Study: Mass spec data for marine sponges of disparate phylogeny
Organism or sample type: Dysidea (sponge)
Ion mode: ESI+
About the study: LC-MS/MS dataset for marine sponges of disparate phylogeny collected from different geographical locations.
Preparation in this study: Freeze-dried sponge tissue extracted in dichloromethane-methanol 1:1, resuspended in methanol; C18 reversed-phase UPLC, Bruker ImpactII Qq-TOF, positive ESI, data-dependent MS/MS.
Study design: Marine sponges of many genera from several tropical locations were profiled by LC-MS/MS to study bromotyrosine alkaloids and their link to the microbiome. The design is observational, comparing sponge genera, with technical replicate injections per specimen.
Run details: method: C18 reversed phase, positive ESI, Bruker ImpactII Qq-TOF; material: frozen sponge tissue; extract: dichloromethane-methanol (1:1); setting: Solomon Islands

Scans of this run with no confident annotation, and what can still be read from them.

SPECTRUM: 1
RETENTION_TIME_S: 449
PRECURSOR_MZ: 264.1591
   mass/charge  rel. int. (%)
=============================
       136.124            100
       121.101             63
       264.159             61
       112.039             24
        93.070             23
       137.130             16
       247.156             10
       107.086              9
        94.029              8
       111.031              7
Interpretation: Ion C15H22NO3+, likely [M+H]+ of C15H21NO3; structure open. (p = 0.90).
Peak formulas, by exact mass: 93.070: C7H9+ (loss of C8H13NO3); 94.029: C5H4NO+ (loss of C10H18O2); 107.086: C8H11+ (loss of C7H11NO3); 112.039: C5H6NO2+ (loss of C10H16O); 247.156: C15H21NO2+•; 264.159: C15H22NO3+ precursor

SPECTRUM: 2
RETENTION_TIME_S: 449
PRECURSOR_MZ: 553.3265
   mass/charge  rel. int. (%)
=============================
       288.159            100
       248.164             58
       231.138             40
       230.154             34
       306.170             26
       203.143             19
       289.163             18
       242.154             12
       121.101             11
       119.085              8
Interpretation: Tentative composition C32H45N2O6+. (p = 0.65).
Peak formulas, by exact mass: 119.085: C9H11+; 203.143: C14H19O+; 230.154: C15H20NO+; 231.138: C15H19O2+; 242.154: C16H20NO+; 248.164: C15H22NO2+; 288.159: C17H22NO3+; 306.170: C17H24NO4+

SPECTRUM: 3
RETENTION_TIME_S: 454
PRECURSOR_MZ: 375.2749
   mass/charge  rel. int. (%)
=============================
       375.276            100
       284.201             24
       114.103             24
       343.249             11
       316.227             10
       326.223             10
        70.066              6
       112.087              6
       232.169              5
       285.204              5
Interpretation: Tentative composition C21H35N4O2+. A better scan would help confirm this. (p = 0.74).
Peak formulas, by exact mass: 70.066: C4H8N+; 112.087: C5H10N3+; 114.103: C5H12N3+; 232.169: C15H22NO+ (loss of C6H13N3O); 284.201: C19H26NO+ (loss of C2H9N3O); 316.227: C20H30NO2+ (loss of CH5N3); 326.223: C20H28N3O+ (loss of CH7NO); 343.249: C20H31N4O+ (loss of CH4O); 375.276: C21H35N4O2+ precursor

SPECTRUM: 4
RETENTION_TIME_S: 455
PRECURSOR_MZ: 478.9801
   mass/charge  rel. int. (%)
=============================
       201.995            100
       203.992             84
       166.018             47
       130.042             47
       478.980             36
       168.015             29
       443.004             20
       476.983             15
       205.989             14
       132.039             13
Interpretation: Mass differences fit HCl to 443.004.

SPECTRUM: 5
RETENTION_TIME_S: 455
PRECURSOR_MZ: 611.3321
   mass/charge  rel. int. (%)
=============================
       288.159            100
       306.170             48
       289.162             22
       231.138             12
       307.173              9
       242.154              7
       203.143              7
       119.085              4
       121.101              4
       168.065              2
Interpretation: Tentative composition C34H47N2O8+. (p = 0.51).
Peak formulas, by exact mass: 119.085: C9H11+; 203.143: C14H19O+; 231.138: C15H19O2+; 242.154: C16H20NO+; 288.159: C17H22NO3+; 306.170: C17H24NO4+

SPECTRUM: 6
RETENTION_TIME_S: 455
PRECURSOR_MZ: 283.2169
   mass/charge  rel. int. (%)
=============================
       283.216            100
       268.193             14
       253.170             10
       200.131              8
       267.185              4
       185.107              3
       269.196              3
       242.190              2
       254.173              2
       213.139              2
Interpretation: Ion C19H27N2+, likely [M+H]+ of C19H26N2; structure open. (p = 0.85).
Peak formulas, by exact mass: 185.107: C12H13N2+ (loss of C7H14); 200.131: C13H16N2+•; 213.139: C14H17N2+ (loss of C5H10); 242.190: C17H24N+ (loss of C2H3N); 253.170: C17H21N2+ (loss of C2H6); 267.185: C18H23N2+ (loss of CH4); 268.193: C18H24N2+•; 283.216: C19H27N2+ precursor

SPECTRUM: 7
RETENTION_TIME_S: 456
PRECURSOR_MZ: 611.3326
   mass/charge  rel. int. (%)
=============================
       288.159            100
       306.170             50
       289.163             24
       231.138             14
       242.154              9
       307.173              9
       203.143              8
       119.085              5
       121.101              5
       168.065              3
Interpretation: Tentative composition C34H47N2O8+. (p = 0.51).
Peak formulas, by exact mass: 119.085: C9H11+; 203.143: C14H19O+; 231.138: C15H19O2+; 242.154: C16H20NO+; 288.159: C17H22NO3+; 306.170: C17H24NO4+

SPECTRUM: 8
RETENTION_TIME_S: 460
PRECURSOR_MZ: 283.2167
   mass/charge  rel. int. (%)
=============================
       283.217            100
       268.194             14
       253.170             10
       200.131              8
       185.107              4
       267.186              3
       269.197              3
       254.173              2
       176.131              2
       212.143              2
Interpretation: Ion C19H27N2+, likely [M+H]+ of C19H26N2; structure open. (p = 0.85).
Peak formulas, by exact mass: 176.131: C11H16N2+•; 185.107: C12H13N2+ (loss of C7H14); 200.131: C13H16N2+•; 212.143: C15H18N+ (loss of C4H9N); 253.170: C17H21N2+ (loss of C2H6); 267.186: C18H23N2+ (loss of CH4); 268.194: C18H24N2+•; 283.217: C19H27N2+ precursor

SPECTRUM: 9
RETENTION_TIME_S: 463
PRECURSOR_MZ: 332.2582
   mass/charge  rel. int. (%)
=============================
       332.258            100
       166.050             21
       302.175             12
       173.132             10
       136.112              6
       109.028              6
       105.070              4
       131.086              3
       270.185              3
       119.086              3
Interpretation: The ion is C21H34NO2+. A better scan would help confirm this. (p = 0.97).
Peak formulas, by exact mass: 105.070: C8H9+; 109.028: C6H5O2+; 119.086: C9H11+; 131.086: C10H11+; 136.112: C9H14N+ (loss of C12H20O2); 173.132: C13H17+ (loss of C8H17NO2); 270.185: C18H24NO+ (loss of C3H10O); 332.258: C21H34NO2+ precursor

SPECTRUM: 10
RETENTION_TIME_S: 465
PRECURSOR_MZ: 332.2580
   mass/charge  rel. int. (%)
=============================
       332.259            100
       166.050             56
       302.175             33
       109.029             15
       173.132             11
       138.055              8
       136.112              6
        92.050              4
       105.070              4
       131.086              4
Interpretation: The ion is C21H34NO2+. A better scan would help confirm this.

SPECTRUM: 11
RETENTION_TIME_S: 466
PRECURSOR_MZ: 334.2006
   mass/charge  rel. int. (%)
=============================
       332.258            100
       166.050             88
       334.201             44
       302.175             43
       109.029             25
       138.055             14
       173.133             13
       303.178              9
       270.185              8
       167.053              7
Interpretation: Ion C19H28NO4+, likely [M+H]+ of C19H27NO4; structure open. (p = 0.80).
Peak formulas, by exact mass: 109.029: C6H5O2+; 138.055: C7H8NO2+ (loss of C12H20O2); 166.050: C8H8NO3+ (loss of C11H20O); 173.133: C13H17+ (loss of C6H11NO4); 270.185: C18H24NO+ (loss of CH2O2 + H2O); 302.175: C18H24NO3+ (loss of CH4O); 334.201: C19H28NO4+ precursor

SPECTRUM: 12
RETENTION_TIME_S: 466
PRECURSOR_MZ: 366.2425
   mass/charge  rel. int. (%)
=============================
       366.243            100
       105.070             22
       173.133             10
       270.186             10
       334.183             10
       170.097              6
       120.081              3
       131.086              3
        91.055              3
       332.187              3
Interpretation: Tentative composition C24H32NO2+. (p = 0.65).
Peak formulas, by exact mass: 91.055: C7H7+; 105.070: C8H9+; 120.081: C8H10N+; 131.086: C10H11+; 170.097: C12H12N+ (loss of C12H20O2); 173.133: C13H17+ (loss of C11H15NO2); 270.186: C18H24NO+ (loss of C6H8O); 366.243: C24H32NO2+ precursor
Ranked candidates for C24H31NO2 [M+H]+: COC(=O)C1(C)CCC2C3=C1CCC(C)C3(C)CC1c3ccccc3NC21 0.14; none of these 0.86

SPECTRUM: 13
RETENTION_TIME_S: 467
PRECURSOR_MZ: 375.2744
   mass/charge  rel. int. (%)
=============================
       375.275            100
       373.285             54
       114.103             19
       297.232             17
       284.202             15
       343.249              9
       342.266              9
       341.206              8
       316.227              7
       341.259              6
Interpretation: Mass differences fit CH4O to 343.249. Low-mass fragments fit 114.103 C5H12N3+.

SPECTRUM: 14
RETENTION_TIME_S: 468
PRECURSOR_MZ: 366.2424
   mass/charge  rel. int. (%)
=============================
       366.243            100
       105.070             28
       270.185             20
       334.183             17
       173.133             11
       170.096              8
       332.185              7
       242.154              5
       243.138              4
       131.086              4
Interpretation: Tentative composition C24H32NO2+. (p = 0.65).
Peak formulas, by exact mass: 105.070: C8H9+; 131.086: C10H11+; 170.096: C12H12N+ (loss of C12H20O2); 173.133: C13H17+ (loss of C11H15NO2); 242.154: C16H20NO+ (loss of C8H12O); 243.138: C16H19O2+ (loss of C8H13N); 270.185: C18H24NO+ (loss of C6H8O); 366.243: C24H32NO2+ precursor
Ranked candidates for C24H31NO2 [M+H]+: COC(=O)C1(C)CCC2C3=C1CCC(C)C3(C)CC1c3ccccc3NC21 0.14; none of these 0.86

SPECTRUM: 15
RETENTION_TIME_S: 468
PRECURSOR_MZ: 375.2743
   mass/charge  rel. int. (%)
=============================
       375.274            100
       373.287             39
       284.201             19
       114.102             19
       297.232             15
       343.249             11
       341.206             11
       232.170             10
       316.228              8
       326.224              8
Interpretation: Mass differences fit CH4O to 343.249. Low-mass fragments fit 114.102 C5H12N3+.

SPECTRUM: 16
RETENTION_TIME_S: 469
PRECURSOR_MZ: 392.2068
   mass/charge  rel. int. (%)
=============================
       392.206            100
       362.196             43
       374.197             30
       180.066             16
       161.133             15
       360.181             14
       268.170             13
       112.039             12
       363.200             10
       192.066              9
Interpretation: Ion C21H30NO6+, likely [M+H]+ of C21H29NO6; structure open. (p = 0.83).
Peak formulas, by exact mass: 112.039: C5H6NO2+; 161.133: C12H17+; 180.066: C9H10NO3+; 192.066: C10H10NO3+; 268.170: C18H22NO+ (loss of C3H8O5); 360.181: C20H26NO5+ (loss of CH4O); 362.196: C20H28NO5+ (loss of CH2O); 374.197: C21H28NO5+ (loss of H2O); 392.206: C21H30NO6+ precursor

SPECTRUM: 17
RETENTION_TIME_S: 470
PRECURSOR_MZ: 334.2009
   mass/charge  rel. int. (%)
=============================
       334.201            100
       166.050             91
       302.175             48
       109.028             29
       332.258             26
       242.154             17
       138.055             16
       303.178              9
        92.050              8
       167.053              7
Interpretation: Ion C19H28NO4+, likely [M+H]+ of C19H27NO4; structure open. (p = 0.83).
Peak formulas, by exact mass: 92.050: C6H6N+; 109.028: C6H5O2+; 138.055: C7H8NO2+ (loss of C12H20O2); 166.050: C8H8NO3+ (loss of C11H20O); 242.154: C16H20NO+ (loss of C3H8O3); 302.175: C18H24NO3+ (loss of CH4O); 334.201: C19H28NO4+ precursor

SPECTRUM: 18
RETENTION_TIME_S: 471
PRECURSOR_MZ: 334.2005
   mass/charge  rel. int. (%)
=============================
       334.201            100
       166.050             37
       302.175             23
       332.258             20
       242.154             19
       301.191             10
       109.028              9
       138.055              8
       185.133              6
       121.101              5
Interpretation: Ion C19H28NO4+, likely [M+H]+ of C19H27NO4; structure open. (p = 0.83).
Peak formulas, by exact mass: 109.028: C6H5O2+; 138.055: C7H8NO2+ (loss of C12H20O2); 166.050: C8H8NO3+ (loss of C11H20O); 185.133: C14H17+ (loss of C5H11NO4); 242.154: C16H20NO+ (loss of C3H8O3); 302.175: C18H24NO3+ (loss of CH4O); 334.201: C19H28NO4+ precursor

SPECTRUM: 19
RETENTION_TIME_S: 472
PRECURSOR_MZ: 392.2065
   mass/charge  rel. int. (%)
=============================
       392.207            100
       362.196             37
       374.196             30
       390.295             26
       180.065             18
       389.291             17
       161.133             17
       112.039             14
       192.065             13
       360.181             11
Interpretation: Ion C21H30NO6+, likely [M+H]+ of C21H29NO6; structure open. (p = 0.84).
Peak formulas, by exact mass: 112.039: C5H6NO2+; 161.133: C12H17+; 180.065: C9H10NO3+; 192.065: C10H10NO3+; 360.181: C20H26NO5+ (loss of CH4O); 362.196: C20H28NO5+ (loss of CH2O); 374.196: C21H28NO5+ (loss of H2O); 392.207: C21H30NO6+ precursor

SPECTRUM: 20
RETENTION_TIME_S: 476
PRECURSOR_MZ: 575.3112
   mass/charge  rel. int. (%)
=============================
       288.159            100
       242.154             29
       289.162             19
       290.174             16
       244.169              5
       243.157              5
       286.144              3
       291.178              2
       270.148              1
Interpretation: Tentative composition C34H43N2O6+. (p = 0.61).
Peak formulas, by exact mass: 242.154: C16H20NO+; 244.169: C16H22NO+; 288.159: C17H22NO3+; 290.174: C17H24NO3+

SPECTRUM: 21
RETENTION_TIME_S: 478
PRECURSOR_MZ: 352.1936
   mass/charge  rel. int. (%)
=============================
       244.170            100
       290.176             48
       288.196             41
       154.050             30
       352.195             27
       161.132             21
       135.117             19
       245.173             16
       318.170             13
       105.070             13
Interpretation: Tentative composition C19H30NO3S+. (p = 0.53).
Peak formulas, by exact mass: 105.070: C8H9+; 154.050: C7H8NO3+ (loss of C12H22S); 161.132: C12H17+ (loss of C7H13NO3S); 244.170: C16H22NO+ (loss of C3H8O2S); 288.196: C18H26NO2+ (loss of CH4OS); 290.176: C17H24NO3+ (loss of C2H6S); 352.195: C19H30NO3S+ precursor

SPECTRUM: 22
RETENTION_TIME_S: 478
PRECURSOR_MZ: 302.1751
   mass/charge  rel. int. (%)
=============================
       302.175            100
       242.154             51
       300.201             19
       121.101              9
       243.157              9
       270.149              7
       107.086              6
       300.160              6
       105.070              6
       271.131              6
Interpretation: Tentative composition C18H24NO3+. (p = 0.52).
Peak formulas, by exact mass: 105.070: C8H9+ (loss of C10H15NO3); 107.086: C8H11+ (loss of C10H13NO3); 242.154: C16H20NO+ (loss of C2H4O2); 270.149: C17H20NO2+ (loss of CH4O); 302.175: C18H24NO3+ precursor

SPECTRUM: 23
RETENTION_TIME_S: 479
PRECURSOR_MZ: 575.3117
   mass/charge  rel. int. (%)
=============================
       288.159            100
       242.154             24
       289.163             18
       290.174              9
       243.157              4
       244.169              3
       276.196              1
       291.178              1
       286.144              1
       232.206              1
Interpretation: Tentative composition C34H43N2O6+. (p = 0.61).
Peak formulas, by exact mass: 242.154: C16H20NO+; 288.159: C17H22NO3+; 290.174: C17H24NO3+

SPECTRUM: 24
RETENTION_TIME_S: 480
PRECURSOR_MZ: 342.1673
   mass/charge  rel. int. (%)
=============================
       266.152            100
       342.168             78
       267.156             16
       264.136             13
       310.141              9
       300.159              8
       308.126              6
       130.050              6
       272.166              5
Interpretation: Ion C18H25NNaO4+, likely [M+Na]+ of C18H25NO4; structure open. (p = 0.71).
Peak formulas, by exact mass: 130.050: C5H8NO3+; 264.136: C16H19NNaO+ (loss of C2H6O3); 266.152: C16H21NNaO+ (loss of C2H4O3); 300.159: C18H22NO3+ (loss of H3NaO); 310.141: C17H21NNaO3+ (loss of CH4O); 342.168: C18H25NNaO4+ precursor

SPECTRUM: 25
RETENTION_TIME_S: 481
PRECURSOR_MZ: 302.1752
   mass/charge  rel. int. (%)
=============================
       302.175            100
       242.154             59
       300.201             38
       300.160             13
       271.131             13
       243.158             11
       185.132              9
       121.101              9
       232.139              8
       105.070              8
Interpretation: Tentative composition C18H24NO3+.

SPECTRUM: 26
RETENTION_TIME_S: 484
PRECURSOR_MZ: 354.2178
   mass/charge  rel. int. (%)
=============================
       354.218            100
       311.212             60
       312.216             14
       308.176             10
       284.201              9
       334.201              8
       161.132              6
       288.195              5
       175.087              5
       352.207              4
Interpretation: Mass differences fit HNCO to 311.212, C2H6O to 308.176. Low-mass fragments fit 161.132 C12H17+. Formula candidates: C21H28N3O2+ (66% of fragment height).

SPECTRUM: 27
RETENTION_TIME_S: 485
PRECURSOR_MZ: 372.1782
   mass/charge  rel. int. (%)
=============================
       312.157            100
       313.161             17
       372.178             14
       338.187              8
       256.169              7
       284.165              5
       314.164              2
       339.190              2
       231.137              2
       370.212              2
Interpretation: Tentative composition C19H27NNaO5+. Another ion of the same compound would help confirm this. (p = 0.84).
Peak formulas, by exact mass: 256.169: C17H22NO+ (loss of C2H5NaO4); 284.165: C18H22NO2+ (loss of CH5NaO3); 312.157: C17H23NNaO3+ (loss of C2H4O2); 372.178: C19H27NNaO5+ precursor

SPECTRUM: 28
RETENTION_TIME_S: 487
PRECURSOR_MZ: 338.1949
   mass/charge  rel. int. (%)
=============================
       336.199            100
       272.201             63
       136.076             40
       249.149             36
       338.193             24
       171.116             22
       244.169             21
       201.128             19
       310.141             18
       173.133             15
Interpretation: Tentative composition C18H28NO5+. (p = 0.77).
Peak formulas, by exact mass: 136.076: C8H10NO+; 171.116: C13H15+ (loss of C5H13NO5); 173.133: C13H17+ (loss of C5H11NO5); 201.128: C14H17O+ (loss of C4H11NO4); 244.169: C16H22NO+ (loss of C2H6O4); 249.149: C15H21O3+ (loss of C3H7NO2); 338.193: C18H28NO5+ precursor

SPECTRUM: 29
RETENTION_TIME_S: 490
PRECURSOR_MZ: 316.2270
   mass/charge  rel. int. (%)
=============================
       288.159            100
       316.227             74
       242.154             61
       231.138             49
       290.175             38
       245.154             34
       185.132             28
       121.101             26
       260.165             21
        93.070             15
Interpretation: Mass differences fit C4H8 to 260.165. Low-mass fragments fit 93.070 C7H9+.

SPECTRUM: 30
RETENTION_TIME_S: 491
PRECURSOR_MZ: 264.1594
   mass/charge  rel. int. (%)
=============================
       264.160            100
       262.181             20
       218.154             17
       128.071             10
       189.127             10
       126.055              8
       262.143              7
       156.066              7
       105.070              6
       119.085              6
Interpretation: Ion C15H22NO3+, likely [M+H]+ of C15H21NO3; structure open. (p = 0.94).
Peak formulas, by exact mass: 105.070: C8H9+ (loss of C7H13NO3); 119.085: C9H11+ (loss of C6H11NO3); 126.055: C6H8NO2+ (loss of C9H14O); 128.071: C6H10NO2+ (loss of C9H12O); 156.066: C7H10NO3+ (loss of C8H12); 189.127: C13H17O+ (loss of C2H5NO2); 218.154: C14H20NO+ (loss of CH2O2); 264.160: C15H22NO3+ precursor

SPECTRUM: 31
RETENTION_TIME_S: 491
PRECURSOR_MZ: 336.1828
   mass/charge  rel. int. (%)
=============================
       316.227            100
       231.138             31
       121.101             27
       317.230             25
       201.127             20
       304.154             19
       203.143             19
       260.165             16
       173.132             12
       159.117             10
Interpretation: Tentative composition C18H27ClN3O+. The call may need more than this one scan. Some main peaks are unassigned, so the spectrum may be mixed.

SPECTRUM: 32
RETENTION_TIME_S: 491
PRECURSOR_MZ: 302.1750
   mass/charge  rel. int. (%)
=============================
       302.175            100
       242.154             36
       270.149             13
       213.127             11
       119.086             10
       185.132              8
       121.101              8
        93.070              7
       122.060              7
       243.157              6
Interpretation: Ion C18H24NO3+, likely [M+H]+ of C18H23NO3; structure open. (p = 0.83).
Peak formulas, by exact mass: 93.070: C7H9+; 119.086: C9H11+ (loss of C9H13NO3); 122.060: C7H8NO+ (loss of C11H16O2); 185.132: C14H17+ (loss of C4H7NO3); 213.127: C15H17O+ (loss of C3H7NO2); 242.154: C16H20NO+ (loss of C2H4O2); 270.149: C17H20NO2+ (loss of CH4O); 302.175: C18H24NO3+ precursor

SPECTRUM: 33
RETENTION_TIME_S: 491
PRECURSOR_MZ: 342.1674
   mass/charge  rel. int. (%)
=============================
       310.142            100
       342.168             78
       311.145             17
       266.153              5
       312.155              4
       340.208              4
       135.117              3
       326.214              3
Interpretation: Ion C18H25NNaO4+, likely [M+Na]+ of C18H25NO4; structure open. Another ion of the same compound would help confirm this. (p = 0.88).
Peak formulas, by exact mass: 266.153: C16H21NNaO+ (loss of C2H4O3); 310.142: C17H21NNaO3+ (loss of CH4O); 342.168: C18H25NNaO4+ precursor

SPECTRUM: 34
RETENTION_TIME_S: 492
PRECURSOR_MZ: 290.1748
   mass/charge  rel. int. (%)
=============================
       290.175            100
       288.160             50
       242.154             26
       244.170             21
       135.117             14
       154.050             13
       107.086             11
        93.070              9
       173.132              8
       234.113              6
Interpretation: The ion is C17H24NO3+. (p = 1.00).
Peak formulas, by exact mass: 93.070: C7H9+ (loss of C10H15NO3); 107.086: C8H11+ (loss of C9H13NO3); 154.050: C7H8NO3+ (loss of C10H16); 173.132: C13H17+ (loss of C4H7NO3); 234.113: C13H16NO3+ (loss of C4H8); 242.154: C16H20NO+ (loss of CH4O2); 244.170: C16H22NO+ (loss of CH2O2); 290.175: C17H24NO3+ precursor
